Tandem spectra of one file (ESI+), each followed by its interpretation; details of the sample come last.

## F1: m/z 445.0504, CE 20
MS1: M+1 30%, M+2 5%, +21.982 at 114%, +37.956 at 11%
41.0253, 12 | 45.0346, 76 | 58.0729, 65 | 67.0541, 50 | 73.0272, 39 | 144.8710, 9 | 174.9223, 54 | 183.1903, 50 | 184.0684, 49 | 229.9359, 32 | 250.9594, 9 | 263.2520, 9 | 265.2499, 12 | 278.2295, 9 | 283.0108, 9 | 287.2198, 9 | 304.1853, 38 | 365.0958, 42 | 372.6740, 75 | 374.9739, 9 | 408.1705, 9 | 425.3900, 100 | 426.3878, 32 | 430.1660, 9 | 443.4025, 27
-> Precursor loses SO3 to 365.0958. By mass alone: 73.0272 C3H5O2+, 45.0346 C2H5O+. RT = 14.7 min

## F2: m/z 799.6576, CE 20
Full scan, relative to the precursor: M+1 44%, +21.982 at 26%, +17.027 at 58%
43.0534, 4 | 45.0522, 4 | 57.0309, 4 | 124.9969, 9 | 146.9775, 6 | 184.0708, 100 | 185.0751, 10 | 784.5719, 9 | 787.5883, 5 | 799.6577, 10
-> Likely the lipid SM 41:2;O2 (C46H91N2O6P, [M+H]+). Estimated probability 0.75. RT = 15.0 min

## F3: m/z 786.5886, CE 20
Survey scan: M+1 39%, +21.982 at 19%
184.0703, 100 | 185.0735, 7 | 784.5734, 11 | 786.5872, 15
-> Tentative composition C44H85NO8P+. Class: Glycerophospholipids. A better scan would help confirm this. Estimated probability 0.86. RT = 15.0 min

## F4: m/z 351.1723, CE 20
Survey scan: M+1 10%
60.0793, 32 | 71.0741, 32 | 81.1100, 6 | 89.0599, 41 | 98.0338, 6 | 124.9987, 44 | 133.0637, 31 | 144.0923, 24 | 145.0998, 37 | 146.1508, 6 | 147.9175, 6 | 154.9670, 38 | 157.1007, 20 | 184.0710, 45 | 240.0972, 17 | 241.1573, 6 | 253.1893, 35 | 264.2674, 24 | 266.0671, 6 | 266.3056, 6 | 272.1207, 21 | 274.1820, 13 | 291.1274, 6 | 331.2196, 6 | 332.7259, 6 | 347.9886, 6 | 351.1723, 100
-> By mass alone: 89.0599 C4H9O2+, 60.0793 C3H10N+. RT = 15.0 min

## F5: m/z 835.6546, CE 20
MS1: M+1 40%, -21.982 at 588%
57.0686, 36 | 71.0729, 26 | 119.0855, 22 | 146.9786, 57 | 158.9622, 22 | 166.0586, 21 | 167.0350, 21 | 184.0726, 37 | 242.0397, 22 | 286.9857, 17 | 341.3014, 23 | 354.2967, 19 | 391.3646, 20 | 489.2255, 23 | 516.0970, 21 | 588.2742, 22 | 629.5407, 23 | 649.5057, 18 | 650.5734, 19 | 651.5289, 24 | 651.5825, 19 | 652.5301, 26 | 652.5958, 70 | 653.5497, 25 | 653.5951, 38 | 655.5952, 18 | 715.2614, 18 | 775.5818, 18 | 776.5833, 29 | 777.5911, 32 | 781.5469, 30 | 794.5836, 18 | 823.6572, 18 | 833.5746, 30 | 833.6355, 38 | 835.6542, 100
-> Precursor loses C3H9N to 776.5833, C6H12O6 to 655.5952. Likely the lipid SM 42:2;O2 (C47H93N2O6P, [M+Na]+). This ion alone may not settle the call. Estimated probability 0.75. RT = 15.0 min

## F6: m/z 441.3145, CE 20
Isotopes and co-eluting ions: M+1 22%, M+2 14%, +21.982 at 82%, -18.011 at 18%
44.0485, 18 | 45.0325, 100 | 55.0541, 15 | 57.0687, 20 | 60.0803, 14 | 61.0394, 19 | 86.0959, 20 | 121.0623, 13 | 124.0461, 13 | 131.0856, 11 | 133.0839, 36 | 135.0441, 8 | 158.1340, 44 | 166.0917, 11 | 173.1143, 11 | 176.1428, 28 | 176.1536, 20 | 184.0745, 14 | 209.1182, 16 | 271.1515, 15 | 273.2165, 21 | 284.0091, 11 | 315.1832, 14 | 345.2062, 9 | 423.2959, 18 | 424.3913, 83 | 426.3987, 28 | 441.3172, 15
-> By mass alone: 86.0959 C5H12N+, 57.0687 C4H9+, 45.0325 C2H5O+. RT = 15.1 min

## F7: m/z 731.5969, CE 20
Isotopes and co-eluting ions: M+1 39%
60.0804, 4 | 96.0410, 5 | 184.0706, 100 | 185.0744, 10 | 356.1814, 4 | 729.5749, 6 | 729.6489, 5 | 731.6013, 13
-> Ion formula C41H84N2O6P+; adduct and structure open. A better scan would help confirm this. Estimated probability 0.95. RT = 15.1 min

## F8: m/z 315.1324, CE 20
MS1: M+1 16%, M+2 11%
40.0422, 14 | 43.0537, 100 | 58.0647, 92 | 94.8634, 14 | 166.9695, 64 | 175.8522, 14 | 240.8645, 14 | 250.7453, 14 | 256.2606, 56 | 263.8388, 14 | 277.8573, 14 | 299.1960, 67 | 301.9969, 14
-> By mass alone: 58.0647 C3H8N+, 43.0537 C3H7+. RT = 15.2 min

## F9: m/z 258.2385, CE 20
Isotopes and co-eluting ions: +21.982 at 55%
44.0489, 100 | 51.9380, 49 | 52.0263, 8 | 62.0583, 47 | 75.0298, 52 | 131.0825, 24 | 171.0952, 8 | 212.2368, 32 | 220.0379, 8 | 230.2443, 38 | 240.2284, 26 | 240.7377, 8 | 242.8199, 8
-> Precursor loses H2O to 240.2284, CO to 230.2443. Tentative composition C15H32NO2+. A better scan would help confirm this. Estimated probability 0.71. RT = 15.2 min.
Ranked candidates for C15H31NO2 [M+H]+: NAE 13:0, CCCCCCCCCCCCC(=O)NCCO 0.29; none of these 0.71

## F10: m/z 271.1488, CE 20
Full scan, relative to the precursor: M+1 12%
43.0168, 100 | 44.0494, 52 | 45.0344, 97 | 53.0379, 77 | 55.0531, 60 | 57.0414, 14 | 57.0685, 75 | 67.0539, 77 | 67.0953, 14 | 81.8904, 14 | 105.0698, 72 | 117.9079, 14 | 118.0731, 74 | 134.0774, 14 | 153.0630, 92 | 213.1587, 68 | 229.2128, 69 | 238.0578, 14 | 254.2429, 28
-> By mass alone: 57.0685 C4H9+, 45.0344 C2H5O+, 43.0168 C2H3O+. RT = 15.3 min

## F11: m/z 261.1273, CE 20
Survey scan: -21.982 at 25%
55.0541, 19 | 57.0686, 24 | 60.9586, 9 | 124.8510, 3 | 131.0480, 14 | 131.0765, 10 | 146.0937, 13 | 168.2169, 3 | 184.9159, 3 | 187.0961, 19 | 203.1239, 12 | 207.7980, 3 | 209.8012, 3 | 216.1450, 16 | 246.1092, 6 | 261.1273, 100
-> By mass alone: 57.0686 C4H9+, 55.0541 C4H7+. RT = 15.4 min

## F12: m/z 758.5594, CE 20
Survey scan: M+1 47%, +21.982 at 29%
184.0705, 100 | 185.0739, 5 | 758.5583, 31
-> Likely the lipid PC 34:2 (C42H80NO8P, [M+H]+). A better scan would help confirm this. Estimated probability 0.87. RT = 15.4 min

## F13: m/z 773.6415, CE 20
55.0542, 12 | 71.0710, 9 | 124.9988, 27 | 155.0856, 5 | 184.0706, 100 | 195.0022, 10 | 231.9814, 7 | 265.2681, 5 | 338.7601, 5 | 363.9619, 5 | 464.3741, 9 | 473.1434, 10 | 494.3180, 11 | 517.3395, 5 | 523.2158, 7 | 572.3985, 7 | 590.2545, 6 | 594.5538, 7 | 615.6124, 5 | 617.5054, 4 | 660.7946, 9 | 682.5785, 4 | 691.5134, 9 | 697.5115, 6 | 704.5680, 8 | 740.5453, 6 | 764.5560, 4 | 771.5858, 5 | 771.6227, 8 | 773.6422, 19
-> Tentative composition C44H90N2O6P+. Estimated probability 0.58. The spectrum may be mixed. RT = 15.5 min

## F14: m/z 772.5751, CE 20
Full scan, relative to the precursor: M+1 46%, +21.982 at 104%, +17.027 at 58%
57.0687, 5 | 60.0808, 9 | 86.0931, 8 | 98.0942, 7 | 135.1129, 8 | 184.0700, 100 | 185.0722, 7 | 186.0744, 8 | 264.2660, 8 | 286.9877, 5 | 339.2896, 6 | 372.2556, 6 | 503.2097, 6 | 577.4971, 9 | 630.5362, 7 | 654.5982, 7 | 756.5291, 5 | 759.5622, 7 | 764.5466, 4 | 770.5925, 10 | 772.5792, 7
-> Tentative composition C43H83NO8P+. Class: Glycerophospholipids. Estimated probability 0.75. RT = 15.5 min

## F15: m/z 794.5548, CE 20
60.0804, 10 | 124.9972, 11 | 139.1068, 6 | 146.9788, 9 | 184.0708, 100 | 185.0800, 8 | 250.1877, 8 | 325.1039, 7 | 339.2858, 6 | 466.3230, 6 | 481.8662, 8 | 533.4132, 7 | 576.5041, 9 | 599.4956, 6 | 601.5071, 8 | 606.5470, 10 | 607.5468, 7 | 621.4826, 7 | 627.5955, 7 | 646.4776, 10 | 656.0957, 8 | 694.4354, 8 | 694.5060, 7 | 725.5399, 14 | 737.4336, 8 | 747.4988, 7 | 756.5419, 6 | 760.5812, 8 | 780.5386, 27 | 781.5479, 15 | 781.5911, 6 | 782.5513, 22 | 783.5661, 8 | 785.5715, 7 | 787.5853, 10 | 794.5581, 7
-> Tentative composition C43H82NNaO8P+. This ion alone may not settle the call. Estimated probability 0.59. The spectrum may be mixed. RT = 15.6 min

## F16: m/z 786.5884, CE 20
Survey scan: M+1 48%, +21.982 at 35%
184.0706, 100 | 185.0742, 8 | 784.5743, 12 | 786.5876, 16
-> Tentative composition C44H85NO8P+. Class: Glycerophospholipids. A better scan would help confirm this. Estimated probability 0.89. RT = 15.8 min

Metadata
Species: Homo sapiens
Instrument: Bruker TIMS tof MS
Preparation in this study: Urine centrifuged, passed through 10 kDa FASP membrane (filtrate and residue collected) or left untreated, water-diluted; reversed-phase C18 LC, Bruker timsTOF/QTOF, positive mode, auto-MS/MS.
Study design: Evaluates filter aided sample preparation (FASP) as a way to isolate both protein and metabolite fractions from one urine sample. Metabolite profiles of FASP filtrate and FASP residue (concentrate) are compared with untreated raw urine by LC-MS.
Run details: material: urine; extract: FASP filtrate; factor: Metabolite peak Area; chromatography: Reversed phase; Bruker Intensity Solo 1.8 C18-2 (2.1 × 100 mm 1.8 μm 90 Å)
Data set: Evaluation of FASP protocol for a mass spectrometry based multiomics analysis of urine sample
